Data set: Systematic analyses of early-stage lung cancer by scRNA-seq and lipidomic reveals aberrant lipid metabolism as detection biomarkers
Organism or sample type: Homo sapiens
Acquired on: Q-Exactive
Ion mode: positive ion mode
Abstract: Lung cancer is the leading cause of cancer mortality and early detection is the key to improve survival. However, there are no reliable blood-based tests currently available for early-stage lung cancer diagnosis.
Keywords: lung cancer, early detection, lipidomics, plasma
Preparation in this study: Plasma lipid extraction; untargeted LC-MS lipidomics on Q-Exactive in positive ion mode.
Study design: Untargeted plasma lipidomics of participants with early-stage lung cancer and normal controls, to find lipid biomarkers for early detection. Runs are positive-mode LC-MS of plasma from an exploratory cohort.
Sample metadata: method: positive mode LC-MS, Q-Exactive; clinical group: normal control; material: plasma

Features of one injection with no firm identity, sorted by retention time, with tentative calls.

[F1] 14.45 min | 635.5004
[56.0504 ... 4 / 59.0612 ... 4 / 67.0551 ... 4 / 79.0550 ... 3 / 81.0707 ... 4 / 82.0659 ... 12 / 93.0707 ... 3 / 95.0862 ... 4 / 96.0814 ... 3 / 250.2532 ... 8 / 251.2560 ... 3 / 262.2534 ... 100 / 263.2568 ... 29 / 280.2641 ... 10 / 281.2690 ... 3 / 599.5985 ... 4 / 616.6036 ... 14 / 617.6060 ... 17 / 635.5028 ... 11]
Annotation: Composition C37H72KO5+; not identified further. Another ion of the same compound would help confirm this. Some main peaks are unassigned, so the spectrum may be mixed.

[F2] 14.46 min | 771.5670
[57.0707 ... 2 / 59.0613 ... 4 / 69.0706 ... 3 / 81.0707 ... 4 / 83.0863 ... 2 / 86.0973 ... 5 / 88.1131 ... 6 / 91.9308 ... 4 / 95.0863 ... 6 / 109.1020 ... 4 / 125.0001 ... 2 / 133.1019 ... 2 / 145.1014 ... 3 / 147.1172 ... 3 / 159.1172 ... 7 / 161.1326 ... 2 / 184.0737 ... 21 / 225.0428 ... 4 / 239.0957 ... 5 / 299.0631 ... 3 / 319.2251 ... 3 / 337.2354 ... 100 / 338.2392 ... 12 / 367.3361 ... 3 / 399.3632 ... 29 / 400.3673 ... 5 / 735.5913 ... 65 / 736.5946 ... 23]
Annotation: Losses from the precursor: HCl to 735.5913. Fragments with one fitting formula: 95.0863 C7H11+, 88.1131 C5H14N+.

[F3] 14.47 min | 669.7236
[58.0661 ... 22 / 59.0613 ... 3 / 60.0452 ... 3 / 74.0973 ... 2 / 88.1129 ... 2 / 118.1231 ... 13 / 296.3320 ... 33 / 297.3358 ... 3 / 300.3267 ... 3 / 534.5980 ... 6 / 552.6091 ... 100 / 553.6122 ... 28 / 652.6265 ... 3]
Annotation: Fragments with one fitting formula: 118.1231 C6H16NO+, 58.0661 C3H8N+.

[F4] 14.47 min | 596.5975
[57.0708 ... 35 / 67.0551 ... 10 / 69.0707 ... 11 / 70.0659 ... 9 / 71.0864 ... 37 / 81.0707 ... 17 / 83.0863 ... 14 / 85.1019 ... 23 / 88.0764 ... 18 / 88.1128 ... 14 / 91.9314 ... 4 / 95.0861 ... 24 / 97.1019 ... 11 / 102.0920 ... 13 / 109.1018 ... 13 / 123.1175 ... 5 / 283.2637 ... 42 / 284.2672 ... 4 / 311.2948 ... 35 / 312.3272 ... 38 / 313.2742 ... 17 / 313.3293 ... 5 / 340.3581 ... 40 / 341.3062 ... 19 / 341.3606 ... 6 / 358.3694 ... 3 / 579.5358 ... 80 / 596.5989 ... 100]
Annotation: Composition C38H78NO3+; not identified further. This scan alone may not settle the call. Estimated probability 0.93.
Peak assignments: 596.5989: C38H78NO3+ precursor; 341.3062: C21H41O3+; 340.3581: C22H46NO+; 313.2742: C19H37O3+; 312.3272: C20H42NO+; 311.2948: C20H39O2+; 283.2637: C18H35O2+; 123.1175: C9H15+; 109.1018: C8H13+; 97.1019: C7H13+; 95.0861: C7H11+; 85.1019: C6H13+; 83.0863: C6H11+; 81.0707: C6H9+; 71.0864: C5H11+; 69.0707: C5H9+; 67.0551: C5H7+; 57.0708: C4H9+

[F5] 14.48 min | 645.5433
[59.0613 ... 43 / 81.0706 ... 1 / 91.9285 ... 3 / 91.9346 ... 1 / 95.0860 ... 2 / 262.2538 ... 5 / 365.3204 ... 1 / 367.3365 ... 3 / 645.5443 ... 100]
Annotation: Ion formula probably C39H74NaO5+.

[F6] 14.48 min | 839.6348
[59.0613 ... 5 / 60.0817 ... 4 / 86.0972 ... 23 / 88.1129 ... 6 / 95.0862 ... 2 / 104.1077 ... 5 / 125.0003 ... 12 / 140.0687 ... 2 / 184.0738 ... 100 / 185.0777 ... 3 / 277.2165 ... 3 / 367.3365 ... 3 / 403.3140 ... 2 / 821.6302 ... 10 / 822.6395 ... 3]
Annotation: Fragments with one fitting formula: 104.1077 C5H14NO+, 88.1129 C5H14N+, 86.0972 C5H12N+, 59.0613 C2H7N2+.

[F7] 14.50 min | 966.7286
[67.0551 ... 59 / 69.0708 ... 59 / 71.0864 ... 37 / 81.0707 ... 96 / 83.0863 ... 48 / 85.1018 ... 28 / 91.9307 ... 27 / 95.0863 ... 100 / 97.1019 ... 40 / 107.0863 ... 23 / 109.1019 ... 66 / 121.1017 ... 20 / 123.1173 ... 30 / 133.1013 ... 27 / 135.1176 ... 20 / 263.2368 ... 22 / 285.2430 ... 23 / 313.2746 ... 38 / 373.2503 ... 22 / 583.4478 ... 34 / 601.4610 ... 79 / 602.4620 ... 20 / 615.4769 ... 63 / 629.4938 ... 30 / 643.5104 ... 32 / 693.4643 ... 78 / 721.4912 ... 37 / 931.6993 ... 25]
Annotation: Losses from the precursor: H2O + NH3 to 931.6993. Fragments with one fitting formula: 135.1176 C10H15+, 123.1173 C9H15+, 121.1017 C9H13+, 109.1019 C8H13+, 107.0863 C8H11+, 97.1019 C7H13+, 95.0863 C7H11+, 85.1018 C6H13+, 83.0863 C6H11+, 81.0707 C6H9+, 71.0864 C5H11+, 69.0708 C5H9+, 67.0551 C5H7+.

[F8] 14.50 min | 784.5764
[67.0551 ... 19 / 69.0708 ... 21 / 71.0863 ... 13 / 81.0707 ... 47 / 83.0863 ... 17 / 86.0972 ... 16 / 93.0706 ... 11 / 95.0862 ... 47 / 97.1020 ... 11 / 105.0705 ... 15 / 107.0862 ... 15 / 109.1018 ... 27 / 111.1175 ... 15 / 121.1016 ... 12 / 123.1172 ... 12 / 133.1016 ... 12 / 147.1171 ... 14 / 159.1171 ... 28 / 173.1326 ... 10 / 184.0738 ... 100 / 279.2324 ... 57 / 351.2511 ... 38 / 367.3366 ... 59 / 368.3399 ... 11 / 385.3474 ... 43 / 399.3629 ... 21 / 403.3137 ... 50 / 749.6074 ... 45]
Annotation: Fragments with one fitting formula: 133.1016 C10H13+, 123.1172 C9H15+, 121.1016 C9H13+, 111.1175 C8H15+, 109.1018 C8H13+, 107.0862 C8H11+, 105.0705 C8H9+, 97.1020 C7H13+, 95.0862 C7H11+, 93.0706 C7H9+, 86.0972 C5H12N+, 83.0863 C6H11+, 81.0707 C6H9+, 71.0863 C5H11+, 69.0708 C5H9+, 67.0551 C5H7+.

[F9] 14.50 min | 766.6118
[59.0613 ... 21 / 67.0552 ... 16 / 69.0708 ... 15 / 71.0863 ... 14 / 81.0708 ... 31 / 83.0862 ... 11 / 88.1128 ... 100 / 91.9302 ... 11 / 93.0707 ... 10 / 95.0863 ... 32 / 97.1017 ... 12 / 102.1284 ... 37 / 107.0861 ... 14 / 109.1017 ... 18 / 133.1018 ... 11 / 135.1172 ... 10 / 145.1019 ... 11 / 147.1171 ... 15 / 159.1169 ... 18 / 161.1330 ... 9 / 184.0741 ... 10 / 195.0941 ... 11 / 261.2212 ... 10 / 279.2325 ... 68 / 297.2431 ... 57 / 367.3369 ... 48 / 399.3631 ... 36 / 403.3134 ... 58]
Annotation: Fragments with one fitting formula: 161.1330 C12H17+, 145.1019 C11H13+, 135.1172 C10H15+, 133.1018 C10H13+, 109.1017 C8H13+, 107.0861 C8H11+, 102.1284 C6H16N+, 97.1017 C7H13+, 95.0863 C7H11+, 93.0707 C7H9+, 88.1128 C5H14N+, 83.0862 C6H11+, 81.0708 C6H9+, 71.0863 C5H11+, 69.0708 C5H9+, 67.0552 C5H7+, 59.0613 C2H7N2+.

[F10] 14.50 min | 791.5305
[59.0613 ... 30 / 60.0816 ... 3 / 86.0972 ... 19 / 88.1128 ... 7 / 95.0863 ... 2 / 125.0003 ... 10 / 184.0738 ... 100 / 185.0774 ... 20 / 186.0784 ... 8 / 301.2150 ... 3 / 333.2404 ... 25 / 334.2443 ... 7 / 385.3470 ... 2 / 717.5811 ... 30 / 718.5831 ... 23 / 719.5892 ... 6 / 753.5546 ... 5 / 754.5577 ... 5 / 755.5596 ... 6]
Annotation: Fragments with one fitting formula: 88.1128 C5H14N+, 86.0972 C5H12N+, 59.0613 C2H7N2+.

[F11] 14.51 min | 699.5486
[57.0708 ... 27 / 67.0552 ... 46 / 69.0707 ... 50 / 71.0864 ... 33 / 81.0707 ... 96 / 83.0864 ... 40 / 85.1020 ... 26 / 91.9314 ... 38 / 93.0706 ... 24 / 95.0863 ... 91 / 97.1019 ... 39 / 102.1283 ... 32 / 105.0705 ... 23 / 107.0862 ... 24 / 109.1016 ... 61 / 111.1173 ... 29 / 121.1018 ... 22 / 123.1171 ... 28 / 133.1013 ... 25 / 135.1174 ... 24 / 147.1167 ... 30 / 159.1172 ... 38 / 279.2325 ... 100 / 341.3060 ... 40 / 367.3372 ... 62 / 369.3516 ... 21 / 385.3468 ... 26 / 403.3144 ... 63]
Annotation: Fragments with one fitting formula: 135.1174 C10H15+, 121.1018 C9H13+, 111.1173 C8H15+, 109.1016 C8H13+, 107.0862 C8H11+, 105.0705 C8H9+, 102.1283 C6H16N+, 97.1019 C7H13+, 95.0863 C7H11+, 93.0706 C7H9+, 85.1020 C6H13+, 83.0864 C6H11+, 81.0707 C6H9+, 71.0864 C5H11+, 69.0707 C5H9+, 67.0552 C5H7+, 57.0708 C4H9+.

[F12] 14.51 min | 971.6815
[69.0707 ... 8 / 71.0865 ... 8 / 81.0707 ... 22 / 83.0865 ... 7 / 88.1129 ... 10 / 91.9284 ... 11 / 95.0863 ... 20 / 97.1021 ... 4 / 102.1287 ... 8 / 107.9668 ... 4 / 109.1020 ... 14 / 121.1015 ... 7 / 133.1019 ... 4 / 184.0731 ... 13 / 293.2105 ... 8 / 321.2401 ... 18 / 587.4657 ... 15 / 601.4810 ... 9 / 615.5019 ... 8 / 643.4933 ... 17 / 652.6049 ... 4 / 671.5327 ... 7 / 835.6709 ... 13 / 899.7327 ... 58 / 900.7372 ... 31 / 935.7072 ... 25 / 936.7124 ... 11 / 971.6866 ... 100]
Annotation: Losses from the precursor: HCl to 935.7072. Fragments with one fitting formula: 133.1019 C10H13+, 121.1015 C9H13+, 109.1020 C8H13+, 102.1287 C6H16N+, 97.1021 C7H13+, 95.0863 C7H11+, 88.1129 C5H14N+, 83.0865 C6H11+, 81.0707 C6H9+, 71.0865 C5H11+, 69.0707 C5H9+.

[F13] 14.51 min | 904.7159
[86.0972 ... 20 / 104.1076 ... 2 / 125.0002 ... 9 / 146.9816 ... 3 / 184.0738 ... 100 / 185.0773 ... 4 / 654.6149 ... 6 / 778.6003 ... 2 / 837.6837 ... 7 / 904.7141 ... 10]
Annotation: Ion C54H99NO7P+, likely [M+H]+ of C54H98NO7P; structure open. Estimated probability 0.88.
Peak assignments: 904.7141: C54H99NO7P+ precursor; 837.6837: C50H94O7P+ loss of C4H5N; 184.0738: C5H15NO4P+; 125.0002: C2H6O4P+; 86.0972: C5H12N+

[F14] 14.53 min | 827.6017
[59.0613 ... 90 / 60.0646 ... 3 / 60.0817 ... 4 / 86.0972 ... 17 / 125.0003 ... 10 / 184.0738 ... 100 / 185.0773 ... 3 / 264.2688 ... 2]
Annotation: Fragments with one fitting formula: 86.0972 C5H12N+, 59.0613 C2H7N2+.

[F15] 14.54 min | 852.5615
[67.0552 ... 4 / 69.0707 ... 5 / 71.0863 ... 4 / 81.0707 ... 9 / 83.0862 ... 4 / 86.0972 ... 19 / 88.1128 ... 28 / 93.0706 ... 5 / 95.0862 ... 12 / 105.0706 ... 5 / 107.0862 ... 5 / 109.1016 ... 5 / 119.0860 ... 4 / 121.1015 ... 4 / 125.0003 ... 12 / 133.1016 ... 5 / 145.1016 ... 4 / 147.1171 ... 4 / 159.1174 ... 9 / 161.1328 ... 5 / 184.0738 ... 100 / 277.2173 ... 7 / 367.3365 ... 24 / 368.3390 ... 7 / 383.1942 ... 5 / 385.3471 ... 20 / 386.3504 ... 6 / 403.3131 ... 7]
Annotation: Fragments with one fitting formula: 159.1174 C12H15+, 107.0862 C8H11+, 105.0706 C8H9+, 95.0862 C7H11+, 88.1128 C5H14N+, 86.0972 C5H12N+, 81.0707 C6H9+, 69.0707 C5H9+.

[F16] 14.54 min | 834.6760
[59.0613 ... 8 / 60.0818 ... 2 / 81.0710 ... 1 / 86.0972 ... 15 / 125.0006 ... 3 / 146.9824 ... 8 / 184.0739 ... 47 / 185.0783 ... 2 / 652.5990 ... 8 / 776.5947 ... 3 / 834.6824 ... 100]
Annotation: Fragments with one fitting formula: 86.0972 C5H12N+, 59.0613 C2H7N2+.

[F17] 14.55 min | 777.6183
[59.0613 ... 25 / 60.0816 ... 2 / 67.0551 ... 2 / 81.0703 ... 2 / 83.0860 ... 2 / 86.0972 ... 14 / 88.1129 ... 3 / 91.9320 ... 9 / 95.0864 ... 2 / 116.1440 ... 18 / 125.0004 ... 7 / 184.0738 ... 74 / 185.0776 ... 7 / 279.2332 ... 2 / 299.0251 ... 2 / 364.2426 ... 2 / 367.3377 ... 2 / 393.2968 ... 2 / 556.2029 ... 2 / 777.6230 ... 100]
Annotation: Fragments with one fitting formula: 116.1440 C7H18N+, 86.0972 C5H12N+, 59.0613 C2H7N2+.

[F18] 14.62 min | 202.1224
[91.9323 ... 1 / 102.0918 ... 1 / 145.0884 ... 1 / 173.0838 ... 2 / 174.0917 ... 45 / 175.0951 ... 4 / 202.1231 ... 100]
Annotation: Tentatively 6-ethoxy-2,4-dimethylquinoline, CCOc1ccc2nc(C)cc(C)c2c1 (C13H15NO, [M+H]+). Estimated probability 0.66.
Peak assignments: 202.1231: C13H16NO+ precursor; 174.0917: C11H12NO+ loss of C2H4
Structure candidates for C13H15NO [M+H]+, most likely first: 6-ethoxy-2,4-dimethylquinoline, CCOc1ccc2nc(C)cc(C)c2c1: 0.66; not listed: 0.34

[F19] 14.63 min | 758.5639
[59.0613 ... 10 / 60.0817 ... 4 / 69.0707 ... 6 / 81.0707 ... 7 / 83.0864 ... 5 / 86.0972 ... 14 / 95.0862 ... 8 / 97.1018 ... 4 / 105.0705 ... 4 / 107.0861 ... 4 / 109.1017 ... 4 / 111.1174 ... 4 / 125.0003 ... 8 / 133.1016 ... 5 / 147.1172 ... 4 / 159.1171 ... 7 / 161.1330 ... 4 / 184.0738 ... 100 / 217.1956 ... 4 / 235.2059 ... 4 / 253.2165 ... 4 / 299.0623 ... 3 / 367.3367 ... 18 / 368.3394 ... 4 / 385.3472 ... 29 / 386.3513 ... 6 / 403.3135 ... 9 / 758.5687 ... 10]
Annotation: Probably PC 34:2, C42H80NO8P, as [M+H]+. Estimated probability 0.74.
Peak assignments: 758.5687: C42H81NO8P+ precursor; 385.3472: C27H45O+; 367.3367: C27H43+; 235.2059: C16H27O+; 184.0738: C5H15NO4P+; 159.1171: C12H15+; 133.1016: C10H13+; 125.0003: C2H6O4P+; 111.1174: C8H15+; 109.1017: C8H13+; 105.0705: C8H9+; 97.1018: C7H13+; 95.0862: C7H11+; 86.0972: C5H12N+; 83.0864: C6H11+; 81.0707: C6H9+; 69.0707: C5H9+
